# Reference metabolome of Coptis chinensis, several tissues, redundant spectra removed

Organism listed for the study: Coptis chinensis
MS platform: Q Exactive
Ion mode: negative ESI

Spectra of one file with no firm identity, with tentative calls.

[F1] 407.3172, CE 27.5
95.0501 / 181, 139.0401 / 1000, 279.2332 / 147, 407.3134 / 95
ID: Low-mass fragments fit 139.0401 C7H7O3-, 95.0501 C6H7O-.

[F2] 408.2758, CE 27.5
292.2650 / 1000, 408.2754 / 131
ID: Tentatively the lipid FA 19:2 amide of aspartic acid (C23H39NO5, [M-H]-).
Peaks: 408.2754 = precursor; 292.2650 = C19H34NO-

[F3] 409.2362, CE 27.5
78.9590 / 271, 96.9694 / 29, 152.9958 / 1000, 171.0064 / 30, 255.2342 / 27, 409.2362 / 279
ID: Probably LPA 16:0, C19H39O7P, as [M-H]-.
Peaks: 409.2362 = precursor; 152.9958 = C3H6O5P-; 78.9590 = O3P-

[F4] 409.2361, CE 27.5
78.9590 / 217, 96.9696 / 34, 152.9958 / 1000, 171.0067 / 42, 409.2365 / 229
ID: Probably LPA 16:0, C19H39O7P, as [M-H]-.
Peaks: 409.2365 = precursor; 171.0067 = C3H8O6P-; 152.9958 = C3H6O5P-; 78.9590 = O3P-

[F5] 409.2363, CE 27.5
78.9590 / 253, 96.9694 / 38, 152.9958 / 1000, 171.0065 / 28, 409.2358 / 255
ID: Probably LPA 16:0, C19H39O7P, as [M-H]-.
Peaks: 409.2358 = precursor; 152.9958 = C3H6O5P-; 78.9590 = O3P-

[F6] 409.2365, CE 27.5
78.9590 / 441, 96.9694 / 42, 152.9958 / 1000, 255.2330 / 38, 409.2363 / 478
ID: Probably LPA 16:0, C19H39O7P, as [M-H]-.
Peaks: 409.2363 = precursor; 152.9958 = C3H6O5P-; 96.9694 = H2O4P-; 78.9590 = O3P-

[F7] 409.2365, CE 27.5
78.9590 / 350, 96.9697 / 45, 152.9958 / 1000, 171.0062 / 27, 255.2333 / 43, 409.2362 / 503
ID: Probably LPA 16:0, C19H39O7P, as [M-H]-.
Peaks: 409.2362 = precursor; 255.2333 = C16H31O2-; 152.9958 = C3H6O5P-; 96.9697 = H2O4P-; 78.9590 = O3P-

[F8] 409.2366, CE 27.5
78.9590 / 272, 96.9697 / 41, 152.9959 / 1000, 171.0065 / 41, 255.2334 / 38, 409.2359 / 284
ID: Probably LPA 16:0, C19H39O7P, as [M-H]-.
Peaks: 409.2359 = precursor; 171.0065 = C3H8O6P-; 152.9959 = C3H6O5P-; 96.9697 = H2O4P-; 78.9590 = O3P-

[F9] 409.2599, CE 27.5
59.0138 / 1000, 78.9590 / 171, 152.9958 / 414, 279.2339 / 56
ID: Ion formula probably C23H37O6-.
Peaks: 279.2339 = C18H31O2-; 59.0138 = C2H3O2-

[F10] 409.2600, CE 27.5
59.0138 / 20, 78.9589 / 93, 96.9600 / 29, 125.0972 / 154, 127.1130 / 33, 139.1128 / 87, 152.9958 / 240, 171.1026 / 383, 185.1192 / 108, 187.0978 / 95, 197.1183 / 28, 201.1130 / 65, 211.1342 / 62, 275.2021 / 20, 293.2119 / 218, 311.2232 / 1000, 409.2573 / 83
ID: Ion formula probably C23H37O6-.
Peaks: 409.2573 = precursor; 311.2232 = C18H31O4-; 293.2119 = C18H29O3-; 211.1342 = C12H19O3-; 201.1130 = C10H17O4-; 187.0978 = C9H15O4-; 185.1192 = C10H17O3-; 171.1026 = C9H15O3-; 139.1128 = C9H15O-; 125.0972 = C8H13O-

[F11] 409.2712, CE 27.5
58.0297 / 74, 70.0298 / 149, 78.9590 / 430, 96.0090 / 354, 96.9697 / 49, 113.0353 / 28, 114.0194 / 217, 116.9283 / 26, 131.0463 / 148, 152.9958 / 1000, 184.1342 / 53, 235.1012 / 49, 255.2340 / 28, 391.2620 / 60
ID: Low-mass fragments fit 114.0194 C4H4NO3-, 96.0090 C4H2NO2-, 70.0298 C3H4NO-, 58.0297 C2H4NO-.

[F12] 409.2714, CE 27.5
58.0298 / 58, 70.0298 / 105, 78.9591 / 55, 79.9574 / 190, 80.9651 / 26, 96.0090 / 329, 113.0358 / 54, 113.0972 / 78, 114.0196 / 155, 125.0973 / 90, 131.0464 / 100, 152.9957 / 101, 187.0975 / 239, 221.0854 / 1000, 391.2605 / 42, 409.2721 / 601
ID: Ranked ion formulas (unconfirmed): C22H37N2O5- (score 0.85, explains 79%). The first would be C22H38N2O5 as [M-H]-. Assuming C22H37N2O5-: assigned ions: 391.2605 C22H35N2O4-, 187.0975 C9H15O4-, 131.0464 C4H7N2O3-, 125.0973 C8H13O-, 114.0196 C4H4NO3-, 113.0972 C7H13O-, 113.0358 C4H5N2O2-, 96.0090 C4H2NO2-, 70.0298 C3H4NO-, 58.0298 C2H4NO-.

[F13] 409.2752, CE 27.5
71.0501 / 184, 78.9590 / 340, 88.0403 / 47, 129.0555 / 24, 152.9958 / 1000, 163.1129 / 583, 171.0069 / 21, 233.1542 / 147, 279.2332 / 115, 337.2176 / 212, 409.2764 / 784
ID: Low-mass fragments fit 163.1129 C11H15O-, 71.0501 C4H7O-.

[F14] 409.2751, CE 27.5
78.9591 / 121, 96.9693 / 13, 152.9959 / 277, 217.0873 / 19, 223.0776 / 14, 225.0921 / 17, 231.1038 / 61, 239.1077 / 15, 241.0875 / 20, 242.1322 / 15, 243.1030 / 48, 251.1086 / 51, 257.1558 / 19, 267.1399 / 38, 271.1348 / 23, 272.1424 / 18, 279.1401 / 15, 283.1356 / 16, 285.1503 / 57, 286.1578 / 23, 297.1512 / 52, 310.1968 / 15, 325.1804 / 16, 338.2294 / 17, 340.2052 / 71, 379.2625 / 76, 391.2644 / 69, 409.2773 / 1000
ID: Ion formula probably C27H37O3-.

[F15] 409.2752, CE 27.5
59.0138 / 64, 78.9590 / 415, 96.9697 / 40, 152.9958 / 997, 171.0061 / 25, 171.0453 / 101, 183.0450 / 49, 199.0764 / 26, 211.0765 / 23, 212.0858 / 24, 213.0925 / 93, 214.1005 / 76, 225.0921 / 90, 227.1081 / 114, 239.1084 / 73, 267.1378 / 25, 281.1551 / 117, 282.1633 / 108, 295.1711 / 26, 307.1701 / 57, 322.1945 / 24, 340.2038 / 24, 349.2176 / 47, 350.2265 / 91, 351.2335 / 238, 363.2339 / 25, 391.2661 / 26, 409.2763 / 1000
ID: Ion formula probably C27H37O3-.
